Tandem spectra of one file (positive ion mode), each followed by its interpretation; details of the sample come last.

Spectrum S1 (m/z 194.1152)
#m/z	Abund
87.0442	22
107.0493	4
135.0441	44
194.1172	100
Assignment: By mass alone: 87.0442 C4H7O2+. No formula scored well. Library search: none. tR 4.3 min.

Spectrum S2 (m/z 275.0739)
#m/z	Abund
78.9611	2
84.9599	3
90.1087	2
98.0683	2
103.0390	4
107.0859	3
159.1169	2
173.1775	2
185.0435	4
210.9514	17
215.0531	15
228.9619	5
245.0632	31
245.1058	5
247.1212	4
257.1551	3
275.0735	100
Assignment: Precursor loses CH2O to 245.0632, C2H4O2 to 215.0531. Fragments: 245.0632 C8H14NaO7+, 215.0531 C7H12NaO6+, 103.0390 C4H7O3+. Tentative composition C9H16NaO8+. tR 5.2 min.
Structure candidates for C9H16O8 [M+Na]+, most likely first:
acetyloxymethoxymethoxymethoxymethoxymethyl acetate, CC(=O)OCOCOCOCOCOC(C)=O 35%
CC(=O)OCOCOC(CO)CC(=O)OCO 4%
not listed 61%

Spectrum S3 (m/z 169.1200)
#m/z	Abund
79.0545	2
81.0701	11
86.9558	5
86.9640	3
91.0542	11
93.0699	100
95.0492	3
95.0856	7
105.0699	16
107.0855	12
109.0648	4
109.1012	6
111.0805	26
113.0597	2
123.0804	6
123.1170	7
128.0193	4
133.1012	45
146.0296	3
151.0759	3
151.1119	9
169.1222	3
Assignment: Fragments: 133.1012 C10H13+, 111.0805 C7H11O+, 105.0699 C8H9+, 93.0699 C7H9+. Likely formula C10H16O2 ([M+H]+, ion C10H17O2+). tR 4.0 min.

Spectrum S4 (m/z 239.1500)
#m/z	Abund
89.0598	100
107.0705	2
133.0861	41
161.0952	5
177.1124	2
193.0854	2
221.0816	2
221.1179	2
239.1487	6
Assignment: Peaks explained: 133.0861 C6H13O3+, 89.0598 C4H9O2+. Likely pentaethylene glycol, OCCOCCOCCOCCOCCO (C10H22O6, [M+H]+). Class: Organooxygen compounds. tR 3.2 min.
Structure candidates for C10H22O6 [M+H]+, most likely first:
pentaethylene glycol, OCCOCCOCCOCCOCCO 88%
not listed 12%

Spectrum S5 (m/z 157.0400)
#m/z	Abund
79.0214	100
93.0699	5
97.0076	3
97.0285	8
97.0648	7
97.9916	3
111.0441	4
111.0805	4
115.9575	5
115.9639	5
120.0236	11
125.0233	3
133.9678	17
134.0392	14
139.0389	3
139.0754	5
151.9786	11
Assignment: The ion at 79.0214 would be the monomer if this is a proton-bound dimer. By mass alone: 97.0648 C6H9O+. No formula scored well. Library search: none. tR 0.7 min.

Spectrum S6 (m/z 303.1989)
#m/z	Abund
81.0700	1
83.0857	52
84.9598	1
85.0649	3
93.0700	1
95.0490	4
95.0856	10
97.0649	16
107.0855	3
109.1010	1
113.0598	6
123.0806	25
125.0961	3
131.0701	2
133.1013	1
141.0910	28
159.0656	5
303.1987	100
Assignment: Tentative formulas, best first: C16H31O3S+, score 0.85. Under C16H31O3S+: assigned ions: 141.0910 C8H13O2+, 123.0806 C8H11O+, 113.0598 C6H9O2+, 97.0649 C6H9O+, 95.0856 C7H11+, 83.0857 C6H11+. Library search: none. tR 5.2 min.

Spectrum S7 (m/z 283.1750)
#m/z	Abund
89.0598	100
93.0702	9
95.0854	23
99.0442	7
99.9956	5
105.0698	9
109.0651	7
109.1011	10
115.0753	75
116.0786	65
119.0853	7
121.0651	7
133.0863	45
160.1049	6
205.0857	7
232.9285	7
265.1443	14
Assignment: Fragment formulas: 133.0863 C6H13O3+, 115.0753 C6H11O2+, 109.1011 C8H13+, 105.0698 C8H9+, 95.0854 C7H11+, 89.0598 C4H9O2+. [M+H]+ of C12H26O7; best candidate, uncertain: Hexaethylene glycol, OCCOCCOCCOCCOCCOCCO. Class: Organooxygen compounds. tR 3.7 min.
Structure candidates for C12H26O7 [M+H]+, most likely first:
Hexaethylene glycol, OCCOCCOCCOCCOCCOCCO 57%
not listed 43%

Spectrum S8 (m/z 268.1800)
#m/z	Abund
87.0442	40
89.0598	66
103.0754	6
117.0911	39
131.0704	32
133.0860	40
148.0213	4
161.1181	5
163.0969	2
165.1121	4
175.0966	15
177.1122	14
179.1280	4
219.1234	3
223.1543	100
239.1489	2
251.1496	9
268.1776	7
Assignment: By mass alone: 117.0911 C6H13O2+, 103.0754 C5H11O2+, 89.0598 C4H9O2+. No formula scored well. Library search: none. tR 3.5 min.

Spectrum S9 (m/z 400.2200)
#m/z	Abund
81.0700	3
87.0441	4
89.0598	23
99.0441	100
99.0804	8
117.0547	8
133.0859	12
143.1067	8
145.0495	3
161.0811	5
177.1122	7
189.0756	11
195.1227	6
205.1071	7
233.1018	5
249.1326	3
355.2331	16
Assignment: Fragment formulas: 189.0756 C8H13O5+, 133.0859 C6H13O3+, 99.0441 C5H7O2+, 89.0598 C4H9O2+. Likely formula C16H30O10 ([M+NH4]+, ion C16H34NO10+). tR 4.4 min.
Structure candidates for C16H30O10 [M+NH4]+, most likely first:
O=C(O)CCOCCOCCOCCOCCOCCOCCC(=O)O 14%
not listed 86%

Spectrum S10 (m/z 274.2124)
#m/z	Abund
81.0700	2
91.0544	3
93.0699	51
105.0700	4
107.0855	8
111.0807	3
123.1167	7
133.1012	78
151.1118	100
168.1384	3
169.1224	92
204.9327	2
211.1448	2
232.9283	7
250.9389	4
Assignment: By mass alone: 169.1224 C10H17O2+, 151.1118 C10H15O+, 123.1167 C9H15+, 107.0855 C8H11+, 93.0699 C7H9+. No formula scored well. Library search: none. tR 4.0 min.

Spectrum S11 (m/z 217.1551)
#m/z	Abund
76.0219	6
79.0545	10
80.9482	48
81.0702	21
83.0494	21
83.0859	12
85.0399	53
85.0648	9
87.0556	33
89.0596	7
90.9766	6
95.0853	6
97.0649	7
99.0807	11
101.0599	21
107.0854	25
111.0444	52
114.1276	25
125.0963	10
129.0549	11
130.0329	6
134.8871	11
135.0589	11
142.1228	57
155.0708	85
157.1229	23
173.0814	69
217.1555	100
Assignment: Precursor loses C2H5NO2 to 142.1228. Tentative composition C10H21N2O3+. This scan alone may not settle the call. tR 4.8 min.

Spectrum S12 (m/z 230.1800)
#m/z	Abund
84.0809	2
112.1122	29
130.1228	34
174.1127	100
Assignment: No formula scored well. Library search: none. tR 4.7 min.

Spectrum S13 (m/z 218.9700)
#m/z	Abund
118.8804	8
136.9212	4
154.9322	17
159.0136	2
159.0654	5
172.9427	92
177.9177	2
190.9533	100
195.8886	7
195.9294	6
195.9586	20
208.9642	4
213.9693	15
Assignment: Reads as inorganic or metal-containing ion. tR 0.7 min.

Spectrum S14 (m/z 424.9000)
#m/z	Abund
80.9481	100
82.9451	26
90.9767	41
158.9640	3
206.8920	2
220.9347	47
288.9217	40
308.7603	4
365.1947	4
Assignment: Reads as inorganic or metal-containing ion. tR 0.6 min.

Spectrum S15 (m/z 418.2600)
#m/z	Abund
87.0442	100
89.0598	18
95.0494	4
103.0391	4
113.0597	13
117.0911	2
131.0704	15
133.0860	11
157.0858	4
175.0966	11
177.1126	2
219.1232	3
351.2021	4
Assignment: Tentative formulas, best first: C24H36NO5+, score 0.67. Under C24H36NO5+: fragment formulas: 131.0704 C6H11O3+, 87.0442 C4H7O2+. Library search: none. tR 3.7 min.

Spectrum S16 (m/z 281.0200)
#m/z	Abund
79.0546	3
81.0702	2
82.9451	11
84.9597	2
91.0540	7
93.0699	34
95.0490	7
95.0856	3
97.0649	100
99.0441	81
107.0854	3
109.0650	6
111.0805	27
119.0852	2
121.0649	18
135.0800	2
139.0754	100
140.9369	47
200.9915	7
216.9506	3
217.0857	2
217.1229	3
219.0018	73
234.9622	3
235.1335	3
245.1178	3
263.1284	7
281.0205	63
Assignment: By mass alone: 121.0649 C8H9O+, 99.0441 C5H7O2+, 95.0490 C6H7O+, 91.0540 C7H7+. No formula scored well. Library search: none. tR 2.4 min.

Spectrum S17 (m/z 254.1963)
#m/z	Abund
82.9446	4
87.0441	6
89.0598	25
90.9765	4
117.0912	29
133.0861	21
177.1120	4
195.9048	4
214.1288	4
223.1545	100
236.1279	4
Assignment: Precursor loses CH5N to 223.1545. Main product ions: 223.1545 C10H23O5+, 117.0912 C6H13O2+, 89.0598 C4H9O2+. Tentative composition C11H28NO5+. tR 3.5 min.
Structure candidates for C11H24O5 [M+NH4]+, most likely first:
1-[2-[2-(2-ethoxyethoxy)ethoxy]ethoxy]-2-methoxyethane, CCOCCOCCOCCOCCOC 24%
not listed 76%

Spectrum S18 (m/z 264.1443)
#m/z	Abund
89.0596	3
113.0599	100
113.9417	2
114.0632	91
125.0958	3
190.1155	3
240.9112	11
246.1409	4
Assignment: Tentative composition C11H22NO6+. This ion alone may not settle the call. tR 5.0 min.

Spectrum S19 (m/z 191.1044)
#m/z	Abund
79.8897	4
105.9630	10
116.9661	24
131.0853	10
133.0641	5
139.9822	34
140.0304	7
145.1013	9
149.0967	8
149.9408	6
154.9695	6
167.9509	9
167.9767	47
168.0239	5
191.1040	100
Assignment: Reads as inorganic or metal-containing ion. tR 4.2 min.

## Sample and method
Source given for the study: environmental samples
Instrument: Q Exactive
Sample: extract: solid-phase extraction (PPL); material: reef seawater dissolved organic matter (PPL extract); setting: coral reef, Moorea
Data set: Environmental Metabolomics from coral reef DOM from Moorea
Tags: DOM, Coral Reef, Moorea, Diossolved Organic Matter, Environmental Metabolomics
